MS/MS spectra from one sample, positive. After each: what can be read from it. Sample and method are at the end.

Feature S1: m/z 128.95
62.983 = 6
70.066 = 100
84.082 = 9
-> Formula: undetermined. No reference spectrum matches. It comes off at 1356 s.

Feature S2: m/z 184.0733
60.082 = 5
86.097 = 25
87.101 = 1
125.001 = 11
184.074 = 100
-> Fragments with one fitting formula: 86.097 C5H12N+. Formula: undetermined. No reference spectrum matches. It comes off at 1360 s.

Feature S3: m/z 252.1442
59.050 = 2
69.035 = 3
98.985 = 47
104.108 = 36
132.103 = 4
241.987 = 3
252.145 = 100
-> Fragments with one fitting formula: 132.103 C6H14NO2+, 104.108 C5H14NO+, 69.035 C4H5O+. Possible markers: 104.108 (choline). Formula: undetermined. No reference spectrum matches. It comes off at 1362 s.

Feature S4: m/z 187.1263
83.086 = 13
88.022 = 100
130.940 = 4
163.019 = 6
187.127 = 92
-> Fragments with one fitting formula: 83.086 C6H11+. Formula: undetermined. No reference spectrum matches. It comes off at 1364 s.

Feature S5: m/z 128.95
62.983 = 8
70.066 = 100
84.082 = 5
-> Formula: undetermined. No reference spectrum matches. It comes off at 1367 s.

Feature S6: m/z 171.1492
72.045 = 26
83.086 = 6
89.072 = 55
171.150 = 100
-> Fragments with one fitting formula: 89.072 C3H9N2O+, 83.086 C6H11+, 72.045 C3H6NO+. Formula: undetermined. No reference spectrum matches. It comes off at 1367 s.

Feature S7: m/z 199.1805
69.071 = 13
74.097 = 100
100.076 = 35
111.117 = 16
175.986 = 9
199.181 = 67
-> Fragments with one fitting formula: 111.117 C8H15+, 100.076 C5H10NO+, 74.097 C4H12N+, 69.071 C5H9+. Formula: undetermined. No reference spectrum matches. It comes off at 1368 s.

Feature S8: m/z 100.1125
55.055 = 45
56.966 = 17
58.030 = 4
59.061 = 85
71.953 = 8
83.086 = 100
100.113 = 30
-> Fragments with one fitting formula: 83.086 C6H11+. Formula: undetermined. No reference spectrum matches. It comes off at 1369 s.

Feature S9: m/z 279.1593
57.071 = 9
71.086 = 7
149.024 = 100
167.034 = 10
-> Fragments with one fitting formula: 71.086 C5H11+. Formula: undetermined. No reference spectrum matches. It comes off at 1372 s.

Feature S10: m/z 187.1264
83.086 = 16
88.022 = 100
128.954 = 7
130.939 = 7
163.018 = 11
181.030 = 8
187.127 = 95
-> Fragments with one fitting formula: 83.086 C6H11+. Formula: undetermined. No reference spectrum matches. It comes off at 1375 s.

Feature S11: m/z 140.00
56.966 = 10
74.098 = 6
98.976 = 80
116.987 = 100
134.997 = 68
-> Likely inorganic or metal-containing ion. It comes off at 1378 s.

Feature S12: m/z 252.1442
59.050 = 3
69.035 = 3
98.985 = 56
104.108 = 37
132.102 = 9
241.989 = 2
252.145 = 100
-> Fragments with one fitting formula: 132.102 C6H14NO2+, 104.108 C5H14NO+. Possible markers: 104.108 (choline). Formula: undetermined. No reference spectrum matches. It comes off at 1383 s.

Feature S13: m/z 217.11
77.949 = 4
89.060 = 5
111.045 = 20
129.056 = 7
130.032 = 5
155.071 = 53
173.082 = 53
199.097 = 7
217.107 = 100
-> Fragments with one fitting formula: 129.056 C6H9O3+. Formula: undetermined. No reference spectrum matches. It comes off at 1384 s.

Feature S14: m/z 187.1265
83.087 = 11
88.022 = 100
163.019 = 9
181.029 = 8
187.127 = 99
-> Fragments with one fitting formula: 83.087 C6H11+. Formula: undetermined. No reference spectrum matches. It comes off at 1385 s.

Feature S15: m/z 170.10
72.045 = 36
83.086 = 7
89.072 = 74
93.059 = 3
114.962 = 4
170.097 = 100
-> Fragments with one fitting formula: 83.086 C6H11+. Formula: undetermined. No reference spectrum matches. It comes off at 1386 s.

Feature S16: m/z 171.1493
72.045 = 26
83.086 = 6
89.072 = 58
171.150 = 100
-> Fragments with one fitting formula: 89.072 C3H9N2O+, 83.086 C6H11+, 72.045 C3H6NO+. Formula: undetermined. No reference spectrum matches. It comes off at 1389 s.

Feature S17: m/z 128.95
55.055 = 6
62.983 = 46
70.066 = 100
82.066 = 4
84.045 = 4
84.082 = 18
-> Formula: undetermined. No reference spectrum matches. It comes off at 1389 s.

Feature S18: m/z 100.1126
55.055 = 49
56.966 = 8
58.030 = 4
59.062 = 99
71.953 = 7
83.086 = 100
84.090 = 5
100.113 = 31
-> Fragments with one fitting formula: 83.086 C6H11+. Formula: undetermined. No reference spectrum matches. It comes off at 1391 s.

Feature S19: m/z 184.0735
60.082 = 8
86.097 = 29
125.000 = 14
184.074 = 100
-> Fragments with one fitting formula: 86.097 C5H12N+, 60.082 C3H10N+. Formula: undetermined. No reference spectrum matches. It comes off at 1392 s.

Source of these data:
Organism or sample type: Geodermatophilaceae_bacterium
Instrument: Q Exactive
Preparation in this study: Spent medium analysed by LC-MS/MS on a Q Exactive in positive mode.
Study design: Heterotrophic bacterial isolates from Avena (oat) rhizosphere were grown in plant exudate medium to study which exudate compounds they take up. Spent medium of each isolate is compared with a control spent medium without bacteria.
Run details: treatment: bacterial isolate incubation in plant exudates; material: spent medium; method: Q Exactive, positive mode, LC-MS/MS; strain: URHA0031
Study: Avena isolates exudates uptake
Keywords: Avena, isolates, exudates, uptake
Repository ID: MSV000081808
